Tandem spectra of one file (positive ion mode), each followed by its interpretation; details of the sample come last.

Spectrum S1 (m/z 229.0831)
strong (>30%): 105.0324 [C7H5O+]
medium (5-30%): 95.0470 [C6H7O+] 106.0359 115.0535 [C9H7+] 117.0681 [C9H9+] 123.0431 [C7H7O2+] 137.0222 [C7H5O3+] 165.0699 [C13H9+]
weak (<5%): 97.9680 109.0273 [C6H5O2+] 129.0698 149.0590 153.0699 166.0786 183.0789
What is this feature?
Ion C14H13O3+, likely [M+H]+ of C14H12O3; structure open. This scan alone may not settle the call. Confidence 0.79. tR 8.4 min.

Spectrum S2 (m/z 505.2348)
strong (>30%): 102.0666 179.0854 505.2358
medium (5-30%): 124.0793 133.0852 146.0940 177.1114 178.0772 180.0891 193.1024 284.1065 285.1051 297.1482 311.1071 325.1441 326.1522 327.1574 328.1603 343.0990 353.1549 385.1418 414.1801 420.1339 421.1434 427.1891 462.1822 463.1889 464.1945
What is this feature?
Losses from the precursor: C3H6 to 463.1889, C6H6 to 427.1891. tR 8.4 min.

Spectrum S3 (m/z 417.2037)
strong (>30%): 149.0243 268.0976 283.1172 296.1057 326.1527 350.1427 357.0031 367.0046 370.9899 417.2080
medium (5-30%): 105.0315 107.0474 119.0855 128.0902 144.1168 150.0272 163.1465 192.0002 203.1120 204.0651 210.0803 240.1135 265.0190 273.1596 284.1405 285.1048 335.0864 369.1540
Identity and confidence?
Unassigned. tR 8.5 min.

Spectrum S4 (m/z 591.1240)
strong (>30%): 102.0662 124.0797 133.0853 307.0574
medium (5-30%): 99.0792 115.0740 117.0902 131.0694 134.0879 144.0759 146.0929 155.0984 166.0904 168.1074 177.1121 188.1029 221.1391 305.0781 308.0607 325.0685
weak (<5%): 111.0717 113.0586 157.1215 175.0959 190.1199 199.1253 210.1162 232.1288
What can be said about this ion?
Composition C32H24NaO10+; not identified further. tR 8.5 min.

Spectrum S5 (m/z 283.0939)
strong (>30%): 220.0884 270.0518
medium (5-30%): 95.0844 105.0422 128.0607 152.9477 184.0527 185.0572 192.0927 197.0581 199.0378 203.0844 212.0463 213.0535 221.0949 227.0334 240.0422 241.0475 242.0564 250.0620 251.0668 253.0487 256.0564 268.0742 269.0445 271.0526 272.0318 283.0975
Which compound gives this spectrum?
Losses from the precursor: C3H6 to 241.0475, C4H8 to 227.0334. tR 8.7 min.

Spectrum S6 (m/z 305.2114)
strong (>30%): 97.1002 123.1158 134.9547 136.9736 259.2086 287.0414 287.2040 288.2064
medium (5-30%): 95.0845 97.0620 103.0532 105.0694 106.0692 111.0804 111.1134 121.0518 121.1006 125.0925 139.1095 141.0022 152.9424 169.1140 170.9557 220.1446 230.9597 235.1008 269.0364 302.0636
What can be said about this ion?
Best ion formula, uncertain: C19H29O3+. This scan alone may not settle the call. Much of the strong signal is not assigned to this ion. tR 8.8 min.

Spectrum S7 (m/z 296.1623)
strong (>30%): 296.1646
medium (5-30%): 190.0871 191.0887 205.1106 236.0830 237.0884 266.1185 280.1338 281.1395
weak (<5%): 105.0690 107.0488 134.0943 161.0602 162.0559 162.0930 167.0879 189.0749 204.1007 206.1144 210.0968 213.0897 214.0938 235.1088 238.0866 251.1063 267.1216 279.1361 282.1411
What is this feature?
Reads as calcium adduct ion (CaC15H28O3+). This scan alone may not settle the call. Confidence 0.55. tR 8.9 min.

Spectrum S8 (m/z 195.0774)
strong (>30%): 152.0624 165.0684 [C13H9+]
medium (5-30%): 98.0592 107.0480 [C7H7O+] 108.0506 124.1112 124.9650 126.0434 126.0792 127.0528 [C10H7+] 128.0606 128.0874 135.0406 141.1411 149.1057 150.0480 153.0678 154.0727 157.0401 166.0752 167.0853 [C13H11+] 169.1283 172.0894 176.0619 177.0694 [C14H9+] 178.0773 181.0646 [C13H9O+] 195.0801 [precursor]
Which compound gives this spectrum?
Best ion formula, uncertain: C14H11O+. Confidence 0.86. tR 8.9 min.
Candidates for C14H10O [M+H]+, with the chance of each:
- Anthrone, O=C1c2ccccc2Cc2ccccc21 0.07
- Anthrol, Oc1cccc2cc3ccccc3cc12 0.04
- 9-anthrol, Oc1c2ccccc2cc2ccccc12 0.03
- not listed 0.86

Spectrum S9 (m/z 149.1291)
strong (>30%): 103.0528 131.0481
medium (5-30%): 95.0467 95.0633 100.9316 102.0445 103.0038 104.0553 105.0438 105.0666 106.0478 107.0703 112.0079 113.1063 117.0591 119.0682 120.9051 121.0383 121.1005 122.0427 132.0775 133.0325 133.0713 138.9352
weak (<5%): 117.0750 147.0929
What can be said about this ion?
No annotation. tR 9.6 min.

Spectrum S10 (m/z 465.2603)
strong (>30%): 98.9836 [H4O4P+] 102.0663 124.0795 133.0855 155.0107 294.2781 299.2552 [C18H35O3+] 311.2583 [C19H35O3+] 325.2737 [C20H37O3+]
medium (5-30%): 95.0842 [C7H11+] 97.0971 99.0797 [C6H11O+] 111.0788 [C7H11O+] 123.1134 139.0294 146.0924 173.0208 175.0985 177.1116 219.2141 229.0476 231.0489 237.2184 [C16H29O+] 242.1686 253.9946 289.1736 326.2788 358.0694
Identity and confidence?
Best ion formula, uncertain: C22H42O8P+. Likely class: Glycerophospholipids. This scan alone may not settle the call. Confidence 0.84. tR 10.6 min.

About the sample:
Species: Photorhabdus or Xenorhabdus
MS platform: impact
Study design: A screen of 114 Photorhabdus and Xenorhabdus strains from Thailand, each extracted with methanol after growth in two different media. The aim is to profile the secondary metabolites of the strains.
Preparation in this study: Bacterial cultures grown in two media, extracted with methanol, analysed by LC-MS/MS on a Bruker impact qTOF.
This injection: material: bacterial culture extract; method: Bruker impact qTOF LC-MS/MS; extract: methanol
Title: PhotoXeno Thai screen
Tags: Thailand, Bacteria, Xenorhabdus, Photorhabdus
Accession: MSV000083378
